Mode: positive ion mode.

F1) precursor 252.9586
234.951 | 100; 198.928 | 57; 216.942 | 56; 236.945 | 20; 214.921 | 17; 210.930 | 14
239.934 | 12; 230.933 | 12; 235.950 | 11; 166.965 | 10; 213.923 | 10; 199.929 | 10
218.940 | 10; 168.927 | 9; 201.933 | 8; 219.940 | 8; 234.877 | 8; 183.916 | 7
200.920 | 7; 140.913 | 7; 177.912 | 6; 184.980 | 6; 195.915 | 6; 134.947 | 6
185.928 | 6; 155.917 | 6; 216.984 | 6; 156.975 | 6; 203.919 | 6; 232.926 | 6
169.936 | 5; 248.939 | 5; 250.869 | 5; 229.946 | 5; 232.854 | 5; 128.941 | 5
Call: Losses from the precursor: 3 H2O to 198.928. Candidate ion formulas, none certain: C9H6BrN2O2+ 0.08. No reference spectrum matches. tR 2.4 min.

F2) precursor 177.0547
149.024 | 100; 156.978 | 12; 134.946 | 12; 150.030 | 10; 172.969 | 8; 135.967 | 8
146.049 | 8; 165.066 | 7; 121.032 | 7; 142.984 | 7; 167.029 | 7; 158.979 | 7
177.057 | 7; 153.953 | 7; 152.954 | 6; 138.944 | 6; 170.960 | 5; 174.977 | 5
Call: C10H9O3+; most likely C10H8O3 as [M+H]+. No structure assigned. tR 5.0 min.
Annotated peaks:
- 177.057: C10H9O3+ precursor
- 149.024: C8H5O3+ loss of C2H4

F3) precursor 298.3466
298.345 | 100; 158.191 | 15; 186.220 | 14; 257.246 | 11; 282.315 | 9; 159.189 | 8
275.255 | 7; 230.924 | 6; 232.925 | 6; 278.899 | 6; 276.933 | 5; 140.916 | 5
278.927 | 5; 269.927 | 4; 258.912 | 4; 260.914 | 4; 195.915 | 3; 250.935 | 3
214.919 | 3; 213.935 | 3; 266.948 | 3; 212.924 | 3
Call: Ion formula probably C20H44N+. tR 7.4 min.

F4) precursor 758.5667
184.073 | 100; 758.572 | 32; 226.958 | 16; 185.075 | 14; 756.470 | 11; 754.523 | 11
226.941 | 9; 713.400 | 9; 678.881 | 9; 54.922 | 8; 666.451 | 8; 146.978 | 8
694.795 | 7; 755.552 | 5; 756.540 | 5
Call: C42H81NO8P+; most likely C42H80NO8P as [M+H]+. No structure assigned. Likely class: Glycerophospholipids. tR 11.2 min.
Annotated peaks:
- 758.572: C42H81NO8P+ precursor
- 184.073: C5H15NO4P+

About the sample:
Instrument: maXis
Study design: Subgingival and supragingival biofilms from adults with chronic periodontitis were sampled before and after a sodium hypochlorite or water rinse. Metabolite profiles were measured by LC-MS/MS and related to pocket depth and treatment over three visits.
Preparation in this study: Tooth scrapings extracted with 2:1:1 methanol-acetonitrile-water, sonicated, dried, redissolved in 80% methanol; UPLC Kinetex C18, maXis Q-TOF, positive ESI, m/z 50-2000, data-dependent MS/MS.
Time: month 3 (visit 3)
Method: C18 reversed-phase UPLC, maXis Q-TOF, positive ESI
Clinical group: chronic periodontitis
Data set: Periodontitis
